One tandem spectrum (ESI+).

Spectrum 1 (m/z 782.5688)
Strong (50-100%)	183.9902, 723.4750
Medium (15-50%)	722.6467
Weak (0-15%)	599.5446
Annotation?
Tentative composition C44H81NO8P+. This scan alone may not settle the call. Some main peaks are unassigned, so the spectrum may be mixed. tR 51.7 min.

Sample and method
Source: Homo sapiens
Instrument: LTQ Orbitrap Velos
Sample: treatment: pandemic H1N1 influenza virus (Cal04); time: 48 h; strain: Calu-3; material: cultured lung cells, lipid extract; extract: MPLEx chloroform/methanol, organic phase (lipids); method: lipidomics LC-MS/MS, positive mode, C18 column, LTQ Orbitrap Velos
Study: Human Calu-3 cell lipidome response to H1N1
